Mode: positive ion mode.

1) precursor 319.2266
strong (>30%): 189.165 301.217 [C20H29O2+ (H2O lost)] 319.224 [precursor]
medium (5-30%): 93.070 [C7H9+] 95.086 [C7H11+] 119.086 [C9H11+] 121.101 [C9H13+] 131.084 133.103 145.102 [C11H13+] 187.149 [C14H19+] 190.168 191.139 201.055 207.137 [C13H19O2+] 273.218 283.204 302.221
Result: Composition C20H31O3+; not identified further. This scan alone may not settle the call. Confidence 0.98. tR 4.0 min.

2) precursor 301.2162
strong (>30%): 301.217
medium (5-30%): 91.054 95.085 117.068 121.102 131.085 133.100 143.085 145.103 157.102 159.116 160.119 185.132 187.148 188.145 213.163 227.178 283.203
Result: Composition C20H29O2+; not identified further. tR 4.0 min.

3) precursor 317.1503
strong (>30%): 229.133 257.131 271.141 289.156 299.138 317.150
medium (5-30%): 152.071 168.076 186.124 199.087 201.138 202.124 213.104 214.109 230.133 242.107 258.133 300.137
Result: Likely formula C17H20N2O4 ([M+H]+, ion C17H21N2O4+). tR 4.0 min.

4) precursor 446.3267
strong (>30%): 428.316 [C27H42NO3+ (H2O lost)]
medium (5-30%): 271.205 [C19H27O+] 426.301 429.319 430.329 446.327
Result: Composition C27H44NO4+; not identified further. This scan alone may not settle the call. Confidence 0.96. tR 4.0 min.

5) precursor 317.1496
strong (>30%): 229.133 257.129 [C15H17N2O2+ (C2H4O2 lost)] 271.143 [C16H19N2O2+ (CH2O2 lost)] 289.154 [C16H21N2O3+ (CO lost)] 299.140 [C17H19N2O3+ (H2O lost)] 317.149 [precursor]
medium (5-30%): 173.076 186.118 201.138 [C13H17N2+] 202.123 [C13H16NO+] 214.108 [C10H16NO4+] 230.139 243.150 [C15H19N2O+ (C2H2O3 lost)] 255.143 258.131 272.149 290.160 300.142
Result: Likely formula C17H20N2O4 ([M+H]+, ion C17H21N2O4+). Likely class: Tetrapyrroles and derivatives. Confidence 0.82. tR 4.0 min.
Structure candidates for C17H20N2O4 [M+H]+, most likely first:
  0.11 CCC1=C(C)C(=O)NC1=Cc1[nH]c(C=O)c(CCC(=O)O)c1C (in silico)
  0.05 CCC1=C(C)C(=Cc2[nH]c(C=O)c(CCC(=O)O)c2C)NC1=O (in silico)
  0.84 other

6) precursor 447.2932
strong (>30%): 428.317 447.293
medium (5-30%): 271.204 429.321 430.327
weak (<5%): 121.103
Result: Best ion formula, uncertain: C21H44NaO8+. This ion alone may not settle the call. Some main peaks are unassigned, so the spectrum may be mixed. tR 4.0 min.

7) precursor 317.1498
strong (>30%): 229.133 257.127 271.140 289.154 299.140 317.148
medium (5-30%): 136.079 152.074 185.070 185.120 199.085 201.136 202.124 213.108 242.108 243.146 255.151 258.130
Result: Precursor loses H2O to 299.140, CO to 289.154. tR 4.0 min.

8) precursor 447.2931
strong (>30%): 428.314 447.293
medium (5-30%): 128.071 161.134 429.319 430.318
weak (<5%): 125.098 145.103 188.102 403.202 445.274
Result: Best ion formula, uncertain: C21H44NaO8+. This ion alone may not settle the call. tR 4.1 min.

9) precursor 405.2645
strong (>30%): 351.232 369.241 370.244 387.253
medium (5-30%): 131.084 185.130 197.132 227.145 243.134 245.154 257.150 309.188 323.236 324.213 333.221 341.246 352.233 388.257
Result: Likely formula C24H36O5 ([M+H]+, ion C24H37O5+). tR 4.1 min.

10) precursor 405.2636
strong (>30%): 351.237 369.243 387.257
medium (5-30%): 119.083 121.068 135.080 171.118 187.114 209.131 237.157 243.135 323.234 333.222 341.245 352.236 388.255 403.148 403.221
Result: Likely formula C24H36O5 ([M+H]+, ion C24H37O5+). tR 4.1 min.

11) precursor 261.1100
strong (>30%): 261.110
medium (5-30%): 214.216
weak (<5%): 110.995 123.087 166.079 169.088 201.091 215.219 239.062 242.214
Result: Best ion formula, uncertain: C13H18NaO4+. This ion alone may not settle the call. tR 4.1 min.

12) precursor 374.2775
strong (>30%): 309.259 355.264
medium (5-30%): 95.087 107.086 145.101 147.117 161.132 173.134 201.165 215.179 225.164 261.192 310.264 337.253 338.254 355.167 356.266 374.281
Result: By mass alone: 147.117 C11H15+, 145.101 C11H13+, 107.086 C8H11+. tR 4.1 min.

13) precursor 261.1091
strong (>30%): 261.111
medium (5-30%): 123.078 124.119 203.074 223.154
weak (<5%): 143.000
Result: Best ion formula, uncertain: C13H18NaO4+. This ion alone may not settle the call. tR 4.1 min.

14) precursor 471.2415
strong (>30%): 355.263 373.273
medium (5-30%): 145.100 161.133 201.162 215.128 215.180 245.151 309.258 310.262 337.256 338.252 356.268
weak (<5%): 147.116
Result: Likely formula C24H38O7S ([M+H]+, ion C24H39O7S+). tR 4.1 min.

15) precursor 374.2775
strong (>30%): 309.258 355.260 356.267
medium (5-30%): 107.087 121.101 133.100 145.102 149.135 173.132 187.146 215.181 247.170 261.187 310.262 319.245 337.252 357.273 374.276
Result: Precursor loses H2O to 356.267. By mass alone: 173.132 C13H17+, 121.101 C9H13+. tR 4.1 min.

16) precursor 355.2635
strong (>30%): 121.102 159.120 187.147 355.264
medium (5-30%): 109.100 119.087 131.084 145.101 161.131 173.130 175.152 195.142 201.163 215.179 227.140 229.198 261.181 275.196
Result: Best ion formula, uncertain: C24H35O2+. May be an in-source fragment. tR 4.1 min.

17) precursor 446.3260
strong (>30%): 428.315 [C27H42NO3+ (H2O lost)]
medium (5-30%): 128.070 [C6H10NO2+] 428.270 429.316 430.320 446.326 [precursor]
weak (<5%): 271.201 427.305
Result: Composition C27H44NO4+; not identified further. This scan alone may not settle the call. Confidence 0.94. tR 4.1 min.

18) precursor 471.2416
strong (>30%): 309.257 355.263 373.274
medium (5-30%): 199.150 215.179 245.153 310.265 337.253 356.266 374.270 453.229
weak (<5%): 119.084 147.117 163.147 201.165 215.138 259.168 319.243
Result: Likely formula C24H38O7S ([M+H]+, ion C24H39O7S+). Some main peaks are unassigned, so the spectrum may be mixed. tR 4.1 min.

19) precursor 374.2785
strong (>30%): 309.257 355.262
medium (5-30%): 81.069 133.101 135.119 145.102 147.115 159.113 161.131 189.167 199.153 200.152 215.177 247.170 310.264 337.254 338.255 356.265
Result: By mass alone: 159.113 C7H15N2O2+, 133.101 C10H13+, 81.069 C6H9+. tR 4.2 min.

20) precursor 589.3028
strong (>30%): 465.224 466.233 [C26H32N3O5+] 589.302 [precursor]
medium (5-30%): 89.061 132.099 133.088 299.141 332.177 [C23H24O2+•] 333.182 [C18H25N2O4+] 346.193 [C24H26O2+•] 347.198 348.207 [C22H26N3O+] 349.207 392.195 [C20H28N2O6+•] 406.216 [C29H28NO+] 421.232 [C22H33N2O6+] 464.220 [C28H32O6+•] 467.237
Result: Likely formula C33H40N4O6 ([M+H]+, ion C33H41N4O6+). Likely class: Tetrapyrroles and derivatives. Confidence 0.83. tR 4.2 min.
Structure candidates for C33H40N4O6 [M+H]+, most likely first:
  0.13 CC=C1C(=CC2=NC(=Cc3[nH]c(CC4NC(=O)C(CC)=C4C)c(C)c3CCC(=O)O)C(CCC(=O)O)=C2C)NC(=O)C1C (in silico)
  0.87 other

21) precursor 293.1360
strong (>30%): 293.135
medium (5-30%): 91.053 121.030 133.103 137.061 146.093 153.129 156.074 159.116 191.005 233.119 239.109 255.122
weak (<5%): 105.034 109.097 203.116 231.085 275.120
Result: Best ion formula, uncertain: C14H22NaO5+. This scan alone may not settle the call. tR 4.2 min.

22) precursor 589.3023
strong (>30%): 299.140 [C17H19N2O3+] 346.192 [C22H24N3O+] 464.220 [C28H32O6+•] 465.224 466.234 [C26H32N3O5+] 589.301 [precursor]
medium (5-30%): 332.178 333.186 [C23H25O2+] 334.188 347.196 348.203 349.208 [C14H29N4O6+] 392.195 [C20H28N2O6+•] 405.195 406.215 421.237 [C27H33O4+] 467.236 527.203
Result: Likely formula C33H40N4O6 ([M+H]+, ion C33H41N4O6+). Likely class: Tetrapyrroles and derivatives. Confidence 0.83. tR 4.2 min.
Structure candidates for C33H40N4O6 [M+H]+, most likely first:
  0.13 CC=C1C(=CC2=NC(=Cc3[nH]c(CC4NC(=O)C(CC)=C4C)c(C)c3CCC(=O)O)C(CCC(=O)O)=C2C)NC(=O)C1C (in silico)
  0.87 other

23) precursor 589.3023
strong (>30%): 464.218 [C26H30N3O5+] 465.224 466.233 [C26H32N3O5+] 589.301 [precursor]
medium (5-30%): 299.138 300.141 332.173 [C18H24N2O4+•] 333.185 [C23H25O2+] 334.187 346.193 [C24H26O2+•] 347.196 348.208 [C22H26N3O+] 349.208 [C14H29N4O6+] 392.195 [C20H28N2O6+•] 406.210 [C21H30N2O6+•] 407.221 [C24H29N3O3+•] 421.238 467.240
Result: Likely formula C33H40N4O6 ([M+H]+, ion C33H41N4O6+). Likely class: Tetrapyrroles and derivatives. Confidence 0.84. tR 4.2 min.
Structure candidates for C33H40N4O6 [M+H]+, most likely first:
  0.13 CC=C1C(=CC2=NC(=Cc3[nH]c(CC4NC(=O)C(CC)=C4C)c(C)c3CCC(=O)O)C(CCC(=O)O)=C2C)NC(=O)C1C (in silico)
  0.87 other

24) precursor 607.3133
strong (>30%): 166.086 [C9H12NO2+] 291.167 [C11H23N4O5+] 607.314 [precursor]
medium (5-30%): 148.076 [C9H10NO+] 150.091 [C9H12NO+] 177.115 274.160 [C20H20N+] 292.173 293.192 333.184 347.193 [C14H27N4O6+] 464.229 465.222 480.217 [C31H30NO4+] 482.234 [C31H32NO4+] 589.298 590.299 604.312
Result: Likely formula C33H42N4O7 ([M+H]+, ion C33H43N4O7+). This scan alone may not settle the call. Confidence 0.72. tR 4.2 min.

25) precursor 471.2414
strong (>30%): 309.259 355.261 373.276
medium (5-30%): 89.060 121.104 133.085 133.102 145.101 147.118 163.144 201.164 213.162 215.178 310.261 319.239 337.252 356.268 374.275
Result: Composition C24H39O7S+; not identified further. This scan alone may not settle the call. Some main peaks are unassigned, so the spectrum may be mixed. tR 4.2 min.

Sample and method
Source: Homo sapiens
Mass spectrometer: maXis impact HD
Sample: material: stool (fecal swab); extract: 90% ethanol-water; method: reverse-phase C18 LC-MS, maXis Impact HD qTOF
Study: American Gut Phase 1 - Metabolomics
Keywords: human, stool, fecal, metabolome
Repository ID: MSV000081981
